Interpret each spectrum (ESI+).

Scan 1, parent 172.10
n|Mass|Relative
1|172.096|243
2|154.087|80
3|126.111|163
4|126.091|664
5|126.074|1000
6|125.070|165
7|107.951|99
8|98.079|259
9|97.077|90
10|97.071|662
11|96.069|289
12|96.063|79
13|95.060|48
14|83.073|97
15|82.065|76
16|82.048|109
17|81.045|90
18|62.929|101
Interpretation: No confident formula. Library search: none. It comes off at 8.3 min.

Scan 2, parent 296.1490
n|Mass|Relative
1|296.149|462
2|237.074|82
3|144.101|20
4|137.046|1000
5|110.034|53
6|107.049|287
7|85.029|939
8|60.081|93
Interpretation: Small ions: 137.046 C5H5N4O+, 110.034 C4H4N3O+, 107.049 C7H7O+, 85.029 C4H5O2+, 60.081 C3H10N+. No confident formula. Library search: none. It comes off at 8.4 min.

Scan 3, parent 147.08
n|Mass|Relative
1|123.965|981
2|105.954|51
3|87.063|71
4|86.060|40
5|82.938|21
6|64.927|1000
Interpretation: Likely inorganic or metal-containing ion. (p = 0.80). It comes off at 8.3 min.

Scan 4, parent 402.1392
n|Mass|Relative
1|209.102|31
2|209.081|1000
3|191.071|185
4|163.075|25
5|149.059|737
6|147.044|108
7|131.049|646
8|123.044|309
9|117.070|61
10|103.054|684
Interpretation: Small ions: 131.049 C9H7O+, 123.044 C7H7O2+, 117.070 C9H9+, 103.054 C8H7+. No confident formula. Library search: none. It comes off at 8.5 min.

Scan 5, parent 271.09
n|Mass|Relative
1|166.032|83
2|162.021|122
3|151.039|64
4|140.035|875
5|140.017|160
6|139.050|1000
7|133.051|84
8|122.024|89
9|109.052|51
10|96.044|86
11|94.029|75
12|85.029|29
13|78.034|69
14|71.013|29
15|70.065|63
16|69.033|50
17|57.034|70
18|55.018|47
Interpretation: Small ions: 133.051 C6H5N4+, 96.044 C5H6NO+, 94.029 C5H4NO+, 78.034 C5H4N+, 70.065 C4H8N+, 69.033 C4H5O+, 57.034 C3H5O+. No confident formula. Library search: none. It comes off at 8.4 min.

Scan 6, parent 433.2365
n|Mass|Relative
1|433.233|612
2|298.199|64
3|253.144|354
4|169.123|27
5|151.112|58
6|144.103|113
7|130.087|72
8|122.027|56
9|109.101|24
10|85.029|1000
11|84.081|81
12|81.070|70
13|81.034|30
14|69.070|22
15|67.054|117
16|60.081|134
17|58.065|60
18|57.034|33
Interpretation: Small ions: 151.112 C10H15O+, 130.087 C6H12NO2+, 85.029 C4H5O2+, 84.081 C5H10N+, 81.070 C6H9+, 67.054 C5H7+, 60.081 C3H10N+, 58.065 C3H8N+. No confident formula. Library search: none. It comes off at 8.2 min.

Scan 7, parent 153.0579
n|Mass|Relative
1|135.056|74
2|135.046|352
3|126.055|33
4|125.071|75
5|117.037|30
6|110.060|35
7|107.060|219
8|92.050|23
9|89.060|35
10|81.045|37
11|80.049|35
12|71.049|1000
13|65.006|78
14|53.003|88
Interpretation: No confident formula. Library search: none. It comes off at 8.3 min.

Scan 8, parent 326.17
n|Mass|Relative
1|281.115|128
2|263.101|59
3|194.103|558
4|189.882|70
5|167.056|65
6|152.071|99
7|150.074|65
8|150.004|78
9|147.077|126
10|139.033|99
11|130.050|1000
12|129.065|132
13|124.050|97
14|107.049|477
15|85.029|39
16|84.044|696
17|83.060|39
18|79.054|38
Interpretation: Small ions: 147.077 C5H11N2O3+, 130.050 C5H8NO3+, 107.049 C7H7O+, 84.044 C4H6NO+. No confident formula. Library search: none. It comes off at 8.5 min.

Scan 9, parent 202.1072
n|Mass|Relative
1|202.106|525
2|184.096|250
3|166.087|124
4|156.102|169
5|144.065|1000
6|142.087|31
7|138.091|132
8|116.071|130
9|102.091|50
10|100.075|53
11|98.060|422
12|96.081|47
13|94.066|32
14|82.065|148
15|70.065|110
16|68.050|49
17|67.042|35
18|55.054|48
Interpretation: Small ions: 156.102 C8H14NO2+, 138.091 C8H12NO+, 116.071 C5H10NO2+, 100.075 C5H10NO+, 98.060 C5H8NO+, 82.065 C5H8N+, 70.065 C4H8N+. No confident formula. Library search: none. It comes off at 8.3 min.

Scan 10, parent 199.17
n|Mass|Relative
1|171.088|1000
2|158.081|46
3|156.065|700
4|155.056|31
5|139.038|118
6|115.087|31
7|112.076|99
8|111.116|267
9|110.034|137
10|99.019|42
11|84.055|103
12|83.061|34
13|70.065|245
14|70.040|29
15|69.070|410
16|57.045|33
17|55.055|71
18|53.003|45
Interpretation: Small ions: 111.116 C8H15+, 69.070 C5H9+. No confident formula. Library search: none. It comes off at 8.3 min.

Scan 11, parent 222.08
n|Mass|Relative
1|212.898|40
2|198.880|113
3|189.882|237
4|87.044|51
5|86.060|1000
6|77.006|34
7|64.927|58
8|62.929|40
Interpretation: Small ions: 87.044 C4H7O2+, 86.060 C4H8NO+. No confident formula. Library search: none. It comes off at 8.4 min.

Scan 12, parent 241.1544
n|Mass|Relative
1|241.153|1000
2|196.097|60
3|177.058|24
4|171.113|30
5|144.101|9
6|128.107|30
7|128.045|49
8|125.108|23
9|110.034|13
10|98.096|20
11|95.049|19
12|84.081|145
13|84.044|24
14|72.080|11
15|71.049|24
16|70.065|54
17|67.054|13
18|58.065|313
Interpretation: Small ions: 128.107 C7H14NO+, 125.108 C7H13N2+, 98.096 C6H12N+, 95.049 C6H7O+, 84.081 C5H10N+, 84.044 C4H6NO+, 71.049 C4H7O+, 70.065 C4H8N+, 58.065 C3H8N+. No confident formula. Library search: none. It comes off at 8.4 min.

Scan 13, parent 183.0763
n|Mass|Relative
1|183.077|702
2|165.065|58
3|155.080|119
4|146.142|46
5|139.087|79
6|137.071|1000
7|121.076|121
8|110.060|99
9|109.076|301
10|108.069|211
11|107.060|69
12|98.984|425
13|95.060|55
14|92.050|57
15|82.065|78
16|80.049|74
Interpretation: Small ions: 137.071 C7H9N2O+, 121.076 C7H9N2+, 110.060 C6H8NO+, 109.076 C6H9N2+, 107.060 C6H7N2+, 95.060 C5H7N2+, 92.050 C6H6N+, 82.065 C5H8N+, 80.049 C5H6N+. No confident formula. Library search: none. It comes off at 8.4 min.

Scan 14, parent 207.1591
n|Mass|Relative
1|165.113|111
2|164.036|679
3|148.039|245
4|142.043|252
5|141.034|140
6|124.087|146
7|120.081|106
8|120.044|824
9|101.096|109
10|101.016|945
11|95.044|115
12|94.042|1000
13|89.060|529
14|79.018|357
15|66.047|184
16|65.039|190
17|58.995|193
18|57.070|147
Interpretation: Small ions: 124.087 C6H10N3+, 101.096 C6H13O+, 89.060 C4H9O2+, 57.070 C4H9+. No confident formula. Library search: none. It comes off at 8.3 min.

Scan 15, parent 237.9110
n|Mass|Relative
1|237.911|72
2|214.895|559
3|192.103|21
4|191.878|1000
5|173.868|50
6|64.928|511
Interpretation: Likely inorganic or metal-containing ion. (p = 0.80). It comes off at 8.3 min.

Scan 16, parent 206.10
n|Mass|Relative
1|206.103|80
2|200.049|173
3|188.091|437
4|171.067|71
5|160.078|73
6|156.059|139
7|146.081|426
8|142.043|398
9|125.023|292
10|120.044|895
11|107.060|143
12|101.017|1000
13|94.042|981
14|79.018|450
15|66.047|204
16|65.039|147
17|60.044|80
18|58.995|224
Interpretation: Small ions: 107.060 C6H7N2+, 65.039 C5H5+. No confident formula. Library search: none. It comes off at 8.4 min.

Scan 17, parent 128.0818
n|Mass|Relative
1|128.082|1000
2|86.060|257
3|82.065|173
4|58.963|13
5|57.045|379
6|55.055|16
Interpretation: Small ions: 86.060 C4H8NO+, 82.065 C5H8N+, 57.045 C2H5N2+. No confident formula. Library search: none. It comes off at 8.4 min.

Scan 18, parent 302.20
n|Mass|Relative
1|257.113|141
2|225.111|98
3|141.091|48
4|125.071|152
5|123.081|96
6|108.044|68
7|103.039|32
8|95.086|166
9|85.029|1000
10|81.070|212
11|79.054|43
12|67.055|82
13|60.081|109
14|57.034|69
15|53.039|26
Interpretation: Small ions: 125.071 C6H9N2O+, 123.081 C8H11O+, 95.086 C7H11+, 85.029 C4H5O2+, 81.070 C6H9+, 67.055 C5H7+, 60.081 C3H10N+, 57.034 C3H5O+. No confident formula. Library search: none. It comes off at 8.3 min.

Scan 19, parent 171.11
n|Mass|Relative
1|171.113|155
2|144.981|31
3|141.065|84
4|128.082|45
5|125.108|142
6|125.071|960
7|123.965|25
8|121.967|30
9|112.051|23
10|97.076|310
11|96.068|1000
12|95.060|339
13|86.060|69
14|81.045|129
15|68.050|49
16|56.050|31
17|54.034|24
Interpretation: Small ions: 125.071 C6H9N2O+, 97.076 C5H9N2+, 95.060 C5H7N2+. No confident formula. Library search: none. It comes off at 8.4 min.

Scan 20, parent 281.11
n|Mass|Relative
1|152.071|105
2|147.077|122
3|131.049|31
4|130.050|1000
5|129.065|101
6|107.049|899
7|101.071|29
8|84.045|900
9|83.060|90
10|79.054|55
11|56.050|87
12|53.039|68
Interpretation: Small ions: 152.071 C8H10NO2+, 130.050 C5H8NO3+, 129.065 C5H9N2O2+, 107.049 C7H7O+, 84.045 C4H6NO+, 83.060 C4H7N2+, 79.054 C6H7+, 56.050 C3H6N+, 53.039 C4H5+. No confident formula. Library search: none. It comes off at 8.4 min.

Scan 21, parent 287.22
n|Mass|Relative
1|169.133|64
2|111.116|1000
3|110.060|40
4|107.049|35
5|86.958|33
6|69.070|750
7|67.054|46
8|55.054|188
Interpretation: Small ions: 69.070 C5H9+, 55.054 C4H7+. No confident formula. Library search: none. It comes off at 8.4 min.

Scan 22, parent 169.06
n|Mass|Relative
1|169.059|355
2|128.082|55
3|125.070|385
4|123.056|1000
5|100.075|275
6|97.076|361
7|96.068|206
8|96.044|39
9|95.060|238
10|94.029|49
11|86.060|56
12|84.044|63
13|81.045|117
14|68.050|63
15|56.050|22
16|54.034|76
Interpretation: Small ions: 97.076 C5H9N2+, 95.060 C5H7N2+, 86.060 C4H8NO+, 84.044 C4H6NO+, 81.045 C4H5N2+, 68.050 C4H6N+, 54.034 C3H4N+. No confident formula. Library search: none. It comes off at 8.4 min.

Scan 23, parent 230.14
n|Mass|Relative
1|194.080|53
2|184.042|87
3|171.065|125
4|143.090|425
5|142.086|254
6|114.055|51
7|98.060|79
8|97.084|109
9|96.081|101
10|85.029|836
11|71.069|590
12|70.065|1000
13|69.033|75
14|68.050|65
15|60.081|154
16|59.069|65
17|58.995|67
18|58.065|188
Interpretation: Small ions: 142.086 C7H12NO2+, 114.055 C5H8NO2+, 98.060 C5H8NO+, 96.081 C6H10N+, 85.029 C4H5O2+, 70.065 C4H8N+, 69.033 C4H5O+, 68.050 C4H6N+, 60.081 C3H10N+, 58.065 C3H8N+. No confident formula. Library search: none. It comes off at 8.4 min.

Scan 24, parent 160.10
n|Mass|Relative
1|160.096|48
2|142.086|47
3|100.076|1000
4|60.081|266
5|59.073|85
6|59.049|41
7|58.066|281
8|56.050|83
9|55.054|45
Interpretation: No confident formula. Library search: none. It comes off at 8.2 min.

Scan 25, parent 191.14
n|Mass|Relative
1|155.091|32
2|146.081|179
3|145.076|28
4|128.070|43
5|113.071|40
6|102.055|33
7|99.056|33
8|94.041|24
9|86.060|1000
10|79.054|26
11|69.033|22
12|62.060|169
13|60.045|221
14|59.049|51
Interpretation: Small ions: 146.081 C6H12NO3+, 86.060 C4H8NO+, 62.060 C2H8NO+, 60.045 C2H6NO+, 59.049 C3H7O+. No confident formula. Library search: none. It comes off at 8.4 min.

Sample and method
Sample origin: Homo sapiens
Instrument: Q Exactive
Extract: chloroform/methanol/water (1:3:1)
Material: urine
Smoking: ExSmoker
Clinical group: resistant hypertension patients
Method: pHILIC, Q Exactive, positive mode MS/MS
Project: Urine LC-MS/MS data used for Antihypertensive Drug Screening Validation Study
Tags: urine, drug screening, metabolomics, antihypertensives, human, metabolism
